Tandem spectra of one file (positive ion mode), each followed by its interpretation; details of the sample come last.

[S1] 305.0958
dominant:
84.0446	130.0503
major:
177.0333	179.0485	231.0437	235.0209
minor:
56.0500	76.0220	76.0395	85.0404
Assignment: Likely formula C11H16N2O8 ([M+H]+, ion C11H17N2O8+). Retention 1.0 min.
Ranked candidates for C11H16N2O8 [M+H]+: spaglumic acid, CC(=O)NC(CC(=O)O)C(=O)NC(CCC(=O)O)C(=O)O (13%) | CC(=O)NC(CC(=O)NC(CCC(=O)O)C(=O)O)C(=O)O (8%) | none of these (79%)
Peaks: m/z 235.0209 C6H7N2O8+ (loss of C5H10) | m/z 130.0503 C5H8NO3+ | m/z 85.0404 C3H5N2O+ | m/z 84.0446 C4H6NO+ | m/z 76.0395 C2H6NO2+ | m/z 56.0500 C3H6N+

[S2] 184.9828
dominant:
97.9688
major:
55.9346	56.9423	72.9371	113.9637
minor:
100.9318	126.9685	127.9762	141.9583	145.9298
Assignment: Likely inorganic or metal-containing ion. Retention 0.2 min.

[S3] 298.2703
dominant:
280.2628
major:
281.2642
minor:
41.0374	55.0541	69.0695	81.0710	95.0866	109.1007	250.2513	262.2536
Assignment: A weak lead: SPB 18:2;O2, C18H35NO2, [M+H]+. Retention 7.3 min.
Peaks: m/z 280.2628 C18H34NO+ (loss of H2O) | m/z 262.2536 C18H32N+ (loss of 2 H2O) | m/z 109.1007 C8H13+ | m/z 95.0866 C7H11+ | m/z 69.0695 C5H9+ | m/z 55.0541 C4H7+

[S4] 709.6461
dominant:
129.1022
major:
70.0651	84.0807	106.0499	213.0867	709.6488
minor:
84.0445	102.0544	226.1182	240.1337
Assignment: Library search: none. No confident formula. Fragments with one fitting formula: 106.0499 C3H8NO3+, 102.0544 C4H8NO2+, 84.0807 C5H10N+, 84.0445 C4H6NO+, 70.0651 C4H8N+. Possible markers: 84.0807 (lysine or pipecolate immonium), 70.0651 (proline immonium). Retention 3.9 min.

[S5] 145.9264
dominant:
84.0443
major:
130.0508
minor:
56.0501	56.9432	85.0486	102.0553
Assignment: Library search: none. No confident formula. Retention 1.8 min.

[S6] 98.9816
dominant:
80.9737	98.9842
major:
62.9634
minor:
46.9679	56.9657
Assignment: Likely inorganic or metal-containing ion. Retention 1.3 min.

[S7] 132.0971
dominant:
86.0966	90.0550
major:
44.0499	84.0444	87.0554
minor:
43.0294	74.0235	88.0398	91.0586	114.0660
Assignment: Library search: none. No confident formula. Retention 1.3 min.

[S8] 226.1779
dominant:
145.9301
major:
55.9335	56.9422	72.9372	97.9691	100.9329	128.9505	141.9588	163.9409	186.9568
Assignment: Likely inorganic or metal-containing ion. Retention 6.0 min.

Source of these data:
Organism or sample type: Mus musculus
Instrument: impact II
Method: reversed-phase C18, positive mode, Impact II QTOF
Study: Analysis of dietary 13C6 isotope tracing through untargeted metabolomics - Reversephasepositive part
Keywords: Kidney
Repository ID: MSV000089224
